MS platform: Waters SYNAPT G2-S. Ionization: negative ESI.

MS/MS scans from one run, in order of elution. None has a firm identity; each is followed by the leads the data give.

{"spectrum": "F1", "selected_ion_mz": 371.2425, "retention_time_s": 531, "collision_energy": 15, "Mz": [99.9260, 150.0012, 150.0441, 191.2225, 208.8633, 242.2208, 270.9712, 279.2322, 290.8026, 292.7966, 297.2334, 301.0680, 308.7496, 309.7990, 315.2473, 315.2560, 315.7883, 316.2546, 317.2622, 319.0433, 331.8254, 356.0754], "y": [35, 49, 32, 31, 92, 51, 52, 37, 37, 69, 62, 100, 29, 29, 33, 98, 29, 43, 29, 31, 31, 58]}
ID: The ion is C20H35O6-. This scan alone may not settle the call. Much of the strong signal is not assigned to this ion.

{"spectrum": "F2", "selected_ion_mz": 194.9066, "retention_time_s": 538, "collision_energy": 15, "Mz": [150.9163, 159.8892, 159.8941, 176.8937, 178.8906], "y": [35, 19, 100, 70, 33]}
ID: Likely inorganic or metal-containing ion. This scan alone may not settle the call. Confidence 0.78. The spectrum may be mixed.

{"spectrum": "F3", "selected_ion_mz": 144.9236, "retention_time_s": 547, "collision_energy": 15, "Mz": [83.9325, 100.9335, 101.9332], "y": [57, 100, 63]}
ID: Likely inorganic or metal-containing ion. This scan alone may not settle the call. Confidence 0.75. The spectrum may be mixed.

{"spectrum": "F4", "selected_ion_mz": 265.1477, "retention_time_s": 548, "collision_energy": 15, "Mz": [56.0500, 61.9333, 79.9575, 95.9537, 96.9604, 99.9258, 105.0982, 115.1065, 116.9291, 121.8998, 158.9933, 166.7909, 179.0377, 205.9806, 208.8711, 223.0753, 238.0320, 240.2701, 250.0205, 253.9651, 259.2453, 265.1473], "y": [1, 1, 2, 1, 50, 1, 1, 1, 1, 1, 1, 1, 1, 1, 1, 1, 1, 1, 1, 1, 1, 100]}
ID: Tentative composition C12H25O4S-. Class: Organic sulfuric acids and derivatives. This scan alone may not settle the call. Confidence 0.77.
Possible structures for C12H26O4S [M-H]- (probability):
Dodecyl sulfate, CCCCCCCCCCCCOS(=O)(=O)O 21%
none of these 79%
Assigned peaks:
96.9604 HO4S- loss of C12H24
265.1473 precursor

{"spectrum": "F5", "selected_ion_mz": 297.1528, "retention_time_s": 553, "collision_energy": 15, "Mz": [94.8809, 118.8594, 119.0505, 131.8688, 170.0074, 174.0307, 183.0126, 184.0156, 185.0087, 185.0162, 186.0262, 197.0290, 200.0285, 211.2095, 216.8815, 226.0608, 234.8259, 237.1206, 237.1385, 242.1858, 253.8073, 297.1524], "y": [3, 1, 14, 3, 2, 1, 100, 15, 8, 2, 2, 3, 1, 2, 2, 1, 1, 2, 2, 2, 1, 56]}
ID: C16H25O3S-; most likely C16H26O3S as [M-H]-. No structure assigned. Class: Benzene and substituted derivatives. This scan alone may not settle the call. Confidence 0.91.
Possible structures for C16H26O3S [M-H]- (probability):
4-decylbenzenesulfonic acid, CCCCCCCCCCc1ccc(S(=O)(=O)O)cc1 12%
4-decan-3-ylbenzenesulfonic acid, CCCCCCCC(CC)c1ccc(S(=O)(=O)O)cc1 8%
none of these 80%
Assigned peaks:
119.0505 C8H7O- loss of C8H18O2S
183.0126 C8H7O3S- loss of C8H18
297.1524 precursor

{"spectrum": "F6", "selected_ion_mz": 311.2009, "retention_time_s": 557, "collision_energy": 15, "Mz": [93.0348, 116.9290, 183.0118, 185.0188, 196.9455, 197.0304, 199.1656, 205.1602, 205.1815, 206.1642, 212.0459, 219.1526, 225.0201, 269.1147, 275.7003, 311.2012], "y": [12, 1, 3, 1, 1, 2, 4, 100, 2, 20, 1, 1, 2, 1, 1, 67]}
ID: Tentative composition C21H27O2-. This scan alone may not settle the call. Confidence 0.80.
Assigned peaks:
93.0348 C6H5O-
205.1602 C14H21O- loss of C7H6O
311.2012 precursor

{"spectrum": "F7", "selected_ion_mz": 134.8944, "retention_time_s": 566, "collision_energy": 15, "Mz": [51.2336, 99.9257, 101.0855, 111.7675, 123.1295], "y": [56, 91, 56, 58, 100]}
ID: Likely inorganic or metal-containing ion. This scan alone may not settle the call. Confidence 0.78. The spectrum may be mixed.

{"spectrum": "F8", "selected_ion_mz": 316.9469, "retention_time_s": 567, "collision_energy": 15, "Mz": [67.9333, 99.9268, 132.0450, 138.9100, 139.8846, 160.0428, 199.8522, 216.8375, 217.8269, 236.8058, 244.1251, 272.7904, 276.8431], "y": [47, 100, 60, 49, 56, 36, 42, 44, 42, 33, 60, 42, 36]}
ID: Likely inorganic or metal-containing ion. This scan alone may not settle the call. Confidence 0.78.

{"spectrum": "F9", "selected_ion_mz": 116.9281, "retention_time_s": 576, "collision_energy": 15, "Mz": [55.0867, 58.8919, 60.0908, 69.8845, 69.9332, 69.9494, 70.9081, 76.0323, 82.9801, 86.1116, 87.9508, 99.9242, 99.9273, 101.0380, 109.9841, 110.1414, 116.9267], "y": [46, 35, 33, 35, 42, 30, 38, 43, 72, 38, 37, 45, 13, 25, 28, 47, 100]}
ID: Likely inorganic or metal-containing ion. This scan alone may not settle the call. Confidence 0.72.

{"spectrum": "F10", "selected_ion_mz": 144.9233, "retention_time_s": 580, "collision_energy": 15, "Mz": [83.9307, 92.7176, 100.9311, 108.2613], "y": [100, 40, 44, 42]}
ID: Likely inorganic or metal-containing ion. This scan alone may not settle the call. Confidence 0.73.

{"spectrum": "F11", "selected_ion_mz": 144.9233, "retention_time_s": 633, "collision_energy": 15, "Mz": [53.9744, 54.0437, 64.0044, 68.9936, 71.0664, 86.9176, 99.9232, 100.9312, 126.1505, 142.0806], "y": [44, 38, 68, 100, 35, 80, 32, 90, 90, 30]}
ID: Likely inorganic or metal-containing ion. This scan alone may not settle the call. Confidence 0.76.

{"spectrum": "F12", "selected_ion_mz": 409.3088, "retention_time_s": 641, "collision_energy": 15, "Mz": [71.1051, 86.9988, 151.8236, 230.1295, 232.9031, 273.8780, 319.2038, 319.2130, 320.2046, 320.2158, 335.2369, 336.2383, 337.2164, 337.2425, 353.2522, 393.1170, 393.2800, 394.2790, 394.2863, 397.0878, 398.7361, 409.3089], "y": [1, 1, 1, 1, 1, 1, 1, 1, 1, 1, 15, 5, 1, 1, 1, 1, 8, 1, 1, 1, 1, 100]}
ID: Tentatively the lipid FA 28:7 (C28H42O2, [M-H]-). Confidence 0.53.
Assigned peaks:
335.2369 C24H31O- loss of C4H10O
337.2164 C23H29O2- loss of C5H12
393.2800 C27H37O2- loss of CH4
409.3089 precursor

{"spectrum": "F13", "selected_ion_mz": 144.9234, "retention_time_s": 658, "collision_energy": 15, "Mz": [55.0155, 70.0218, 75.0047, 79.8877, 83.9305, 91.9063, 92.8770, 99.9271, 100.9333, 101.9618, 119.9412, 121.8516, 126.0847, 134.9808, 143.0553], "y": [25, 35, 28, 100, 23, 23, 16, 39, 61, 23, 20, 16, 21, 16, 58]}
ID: Likely inorganic or metal-containing ion. This scan alone may not settle the call. Confidence 0.78.

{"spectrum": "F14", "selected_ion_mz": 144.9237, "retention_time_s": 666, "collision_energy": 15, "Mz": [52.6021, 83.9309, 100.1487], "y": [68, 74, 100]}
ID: Likely inorganic or metal-containing ion. This scan alone may not settle the call. Confidence 0.74.

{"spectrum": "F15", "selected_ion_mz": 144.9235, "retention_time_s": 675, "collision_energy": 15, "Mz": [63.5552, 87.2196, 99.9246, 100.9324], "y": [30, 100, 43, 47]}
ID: Likely metal adduct ion. This scan alone may not settle the call. Confidence 0.74.
